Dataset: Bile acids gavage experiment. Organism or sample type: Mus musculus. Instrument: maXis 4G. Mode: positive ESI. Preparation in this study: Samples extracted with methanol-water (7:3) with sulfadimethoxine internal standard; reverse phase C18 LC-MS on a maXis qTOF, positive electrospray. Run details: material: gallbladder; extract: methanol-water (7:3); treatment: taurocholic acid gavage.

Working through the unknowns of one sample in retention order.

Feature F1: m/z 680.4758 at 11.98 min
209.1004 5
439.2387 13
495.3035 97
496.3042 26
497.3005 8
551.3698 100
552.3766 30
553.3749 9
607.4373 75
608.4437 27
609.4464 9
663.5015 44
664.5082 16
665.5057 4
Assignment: [M+NH4]+ of C42H63O4P; best candidate, uncertain: Tris(2,4-di-tert-butylphenyl)phosphate, CC(C)(C)c1ccc(OP(=O)(Oc2ccc(C(C)(C)C)cc2C(C)(C)C)Oc2ccc(C(C)(C)C)cc2C(C)(C)C)c(C(C)(C)C)c1. A better scan would help confirm this. (p = 0.69).
Fragment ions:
439.2387 C27H36O3P+
495.3035 C31H44O3P+
551.3698 C35H52O3P+
Possible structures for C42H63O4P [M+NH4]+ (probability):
Tris(2,4-di-tert-butylphenyl)phosphate, CC(C)(C)c1ccc(OP(=O)(Oc2ccc(C(C)(C)C)cc2C(C)(C)C)Oc2ccc(C(C)(C)C)cc2C(C)(C)C)c(C(C)(C)C)c1: 0.69
not listed: 0.31

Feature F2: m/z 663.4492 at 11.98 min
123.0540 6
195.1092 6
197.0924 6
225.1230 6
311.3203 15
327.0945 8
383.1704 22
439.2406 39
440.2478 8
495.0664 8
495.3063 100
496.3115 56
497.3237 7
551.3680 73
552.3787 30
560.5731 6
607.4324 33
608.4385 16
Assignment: Tentatively Tris(2,4-di-tert-butylphenyl)phosphate, CC(C)(C)c1ccc(OP(=O)(Oc2ccc(C(C)(C)C)cc2C(C)(C)C)Oc2ccc(C(C)(C)C)cc2C(C)(C)C)c(C(C)(C)C)c1 or a related isomer (C42H63O4P, [M+H]+). A better scan would help confirm this. (p = 0.57).
Fragment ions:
197.0924 C7H18O4P+
439.2406 C27H36O3P+
495.3063 C31H44O3P+
551.3680 C35H52O3P+
607.4324 C39H60O3P+
Possible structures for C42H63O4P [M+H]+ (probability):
Tris(2,4-di-tert-butylphenyl)phosphate, CC(C)(C)c1ccc(OP(=O)(Oc2ccc(C(C)(C)C)cc2C(C)(C)C)Oc2ccc(C(C)(C)C)cc2C(C)(C)C)c(C(C)(C)C)c1: 0.13
tris(3,5-ditert-butylphenyl) phosphate, CC(C)(C)c1cc(OP(=O)(Oc2cc(C(C)(C)C)cc(C(C)(C)C)c2)Oc2cc(C(C)(C)C)cc(C(C)(C)C)c2)cc(C(C)(C)C)c1: 0.05
tris(3,4-ditert-butylphenyl) phosphate, CC(C)(C)c1ccc(OP(=O)(Oc2ccc(C(C)(C)C)c(C(C)(C)C)c2)Oc2ccc(C(C)(C)C)c(C(C)(C)C)c2)cc1C(C)(C)C: 0.03
tris(2,5-ditert-butylphenyl) phosphate, CC(C)(C)c1ccc(C(C)(C)C)c(OP(=O)(Oc2cc(C(C)(C)C)ccc2C(C)(C)C)Oc2cc(C(C)(C)C)ccc2C(C)(C)C)c1: 0.03
not listed: 0.76

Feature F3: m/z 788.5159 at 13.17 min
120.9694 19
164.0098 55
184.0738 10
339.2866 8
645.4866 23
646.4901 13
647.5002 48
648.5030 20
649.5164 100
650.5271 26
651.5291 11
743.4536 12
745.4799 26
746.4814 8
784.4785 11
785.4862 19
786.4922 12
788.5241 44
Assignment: Tentative composition C43H76NNaO8P+. Likely class: Glycerophospholipids. (p = 0.87).
Fragment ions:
120.9694 C2H2O4P+
339.2866 C19H40NaO3+
646.4901 C37H70NNaO4P+
745.4799 C41H71NaO8P+
788.5241 precursor

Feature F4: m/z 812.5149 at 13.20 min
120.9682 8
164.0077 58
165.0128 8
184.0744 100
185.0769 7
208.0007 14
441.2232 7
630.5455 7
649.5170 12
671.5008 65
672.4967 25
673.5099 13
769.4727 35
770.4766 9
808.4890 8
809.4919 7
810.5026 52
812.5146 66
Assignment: Tentative composition C45H76NNaO8P+. Likely class: Glycerophospholipids. (p = 0.83).
Fragment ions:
120.9682 C2H2O4P+
164.0077 C2H8NNaO4P+
769.4727 C43H71NaO8P+
812.5146 precursor

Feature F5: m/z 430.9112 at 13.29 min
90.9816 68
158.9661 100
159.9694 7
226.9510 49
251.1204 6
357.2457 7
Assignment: Likely inorganic or metal-containing ion. (p = 0.80)

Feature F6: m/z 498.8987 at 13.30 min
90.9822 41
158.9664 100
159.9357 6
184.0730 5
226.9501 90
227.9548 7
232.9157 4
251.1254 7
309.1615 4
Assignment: Likely inorganic or metal-containing ion. (p = 0.80)

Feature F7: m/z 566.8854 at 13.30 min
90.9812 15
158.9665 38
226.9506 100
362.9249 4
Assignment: Likely inorganic or metal-containing ion. (p = 0.80)

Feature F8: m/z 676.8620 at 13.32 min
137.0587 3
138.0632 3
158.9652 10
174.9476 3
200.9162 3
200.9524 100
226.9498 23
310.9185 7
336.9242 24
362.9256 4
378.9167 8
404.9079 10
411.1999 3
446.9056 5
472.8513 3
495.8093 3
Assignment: Likely inorganic or metal-containing ion. (p = 0.80)

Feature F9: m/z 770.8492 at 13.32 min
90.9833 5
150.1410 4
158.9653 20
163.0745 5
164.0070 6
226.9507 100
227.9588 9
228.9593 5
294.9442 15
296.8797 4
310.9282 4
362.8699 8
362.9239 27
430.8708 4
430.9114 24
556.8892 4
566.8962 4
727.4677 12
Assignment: Reads as salt cluster ion (C11H7O18F6Na10+). A better scan would help confirm this. (p = 0.88)

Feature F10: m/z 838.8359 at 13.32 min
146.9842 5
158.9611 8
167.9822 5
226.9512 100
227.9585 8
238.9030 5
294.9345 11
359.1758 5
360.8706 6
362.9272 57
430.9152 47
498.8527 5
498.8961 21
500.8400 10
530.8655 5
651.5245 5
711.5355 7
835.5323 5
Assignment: Reads as salt cluster ion (C12H8O20F6Na11+). (p = 0.89)
